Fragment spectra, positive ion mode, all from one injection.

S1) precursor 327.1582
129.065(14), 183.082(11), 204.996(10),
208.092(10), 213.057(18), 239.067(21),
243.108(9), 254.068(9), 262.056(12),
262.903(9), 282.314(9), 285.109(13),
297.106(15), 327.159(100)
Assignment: Best ion formula, uncertain: C20H23O4+. This scan alone may not settle the call. It comes off at 10.2 min.

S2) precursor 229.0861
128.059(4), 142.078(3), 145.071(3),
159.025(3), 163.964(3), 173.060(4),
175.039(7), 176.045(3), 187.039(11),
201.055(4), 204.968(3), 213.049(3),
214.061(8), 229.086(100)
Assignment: The ion is C14H13O3+. It comes off at 10.5 min.

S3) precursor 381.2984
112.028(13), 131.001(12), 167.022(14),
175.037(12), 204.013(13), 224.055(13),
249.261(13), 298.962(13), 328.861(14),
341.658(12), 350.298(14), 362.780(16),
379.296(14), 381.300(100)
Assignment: Best ion formula, uncertain: C23H41O4+. This scan alone may not settle the call. Much of the strong signal is not assigned to this ion. It comes off at 10.2 min.

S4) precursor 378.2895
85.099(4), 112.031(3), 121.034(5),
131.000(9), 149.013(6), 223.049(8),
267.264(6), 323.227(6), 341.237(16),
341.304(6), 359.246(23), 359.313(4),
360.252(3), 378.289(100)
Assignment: No formula scored well. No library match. It comes off at 10.4 min.

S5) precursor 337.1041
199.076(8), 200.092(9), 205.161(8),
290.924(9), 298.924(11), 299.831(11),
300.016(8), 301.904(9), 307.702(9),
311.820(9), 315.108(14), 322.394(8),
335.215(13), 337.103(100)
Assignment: Best ion formula, uncertain: C18H18NaO5+. This scan alone may not settle the call. It comes off at 10.2 min.

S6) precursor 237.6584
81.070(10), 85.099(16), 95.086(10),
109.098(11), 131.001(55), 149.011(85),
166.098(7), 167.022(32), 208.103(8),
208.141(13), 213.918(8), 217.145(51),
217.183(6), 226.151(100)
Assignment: No formula scored well. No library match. It comes off at 10.4 min.

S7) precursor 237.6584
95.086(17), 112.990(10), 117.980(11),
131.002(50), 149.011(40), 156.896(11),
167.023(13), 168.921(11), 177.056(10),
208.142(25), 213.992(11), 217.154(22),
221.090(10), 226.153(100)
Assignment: No formula scored well. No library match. It comes off at 10.4 min.

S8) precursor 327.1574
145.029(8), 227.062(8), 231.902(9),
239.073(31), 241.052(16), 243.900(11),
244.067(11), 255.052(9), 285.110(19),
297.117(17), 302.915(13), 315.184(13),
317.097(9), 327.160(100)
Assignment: The ion is C20H23O4+. This scan alone may not settle the call. It comes off at 10.2 min.

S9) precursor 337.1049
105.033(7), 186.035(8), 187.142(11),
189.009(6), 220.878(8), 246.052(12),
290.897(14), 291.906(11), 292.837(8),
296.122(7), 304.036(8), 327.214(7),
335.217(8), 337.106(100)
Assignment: Best ion formula, uncertain: C18H18NaO5+. This scan alone may not settle the call. It comes off at 10.3 min.

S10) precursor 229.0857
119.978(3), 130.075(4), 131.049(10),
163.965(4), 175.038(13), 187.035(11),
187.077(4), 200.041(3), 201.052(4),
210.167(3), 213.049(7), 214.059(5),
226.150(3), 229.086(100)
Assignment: The ion is C14H13O3+. It comes off at 10.5 min.

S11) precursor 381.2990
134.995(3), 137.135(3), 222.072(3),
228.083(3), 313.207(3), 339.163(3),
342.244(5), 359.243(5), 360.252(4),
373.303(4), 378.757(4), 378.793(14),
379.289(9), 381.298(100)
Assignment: The ion is C21H42NaO4+. This ion alone may not settle the call. It comes off at 10.4 min.

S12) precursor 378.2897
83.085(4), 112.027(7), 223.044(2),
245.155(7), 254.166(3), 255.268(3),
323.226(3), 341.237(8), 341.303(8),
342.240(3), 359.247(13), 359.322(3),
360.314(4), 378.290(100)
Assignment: Small ions: 83.085 C6H11+. No formula scored well. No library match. It comes off at 10.4 min.

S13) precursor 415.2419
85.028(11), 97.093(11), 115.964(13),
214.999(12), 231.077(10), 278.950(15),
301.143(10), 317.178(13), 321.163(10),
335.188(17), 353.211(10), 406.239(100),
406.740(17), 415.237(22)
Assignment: Small ions: 85.028 C4H5O2+. No formula scored well. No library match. It comes off at 10.5 min.

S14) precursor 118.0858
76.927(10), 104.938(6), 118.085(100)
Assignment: The ion is C5H12NO2+. This scan alone may not settle the call. It comes off at 10.5 min.

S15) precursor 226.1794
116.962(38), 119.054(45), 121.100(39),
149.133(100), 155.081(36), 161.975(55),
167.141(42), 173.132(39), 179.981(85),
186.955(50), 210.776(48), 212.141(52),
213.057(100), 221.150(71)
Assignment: The ion is C13H24NO2+. This scan alone may not settle the call. Much of the strong signal is not assigned to this ion. It comes off at 10.2 min.

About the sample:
Species: Citrus sinensis
Instrument: maXis 4G
Preparation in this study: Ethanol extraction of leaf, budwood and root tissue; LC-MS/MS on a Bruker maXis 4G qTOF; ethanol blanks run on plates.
Run details: extract: ethanol
Study: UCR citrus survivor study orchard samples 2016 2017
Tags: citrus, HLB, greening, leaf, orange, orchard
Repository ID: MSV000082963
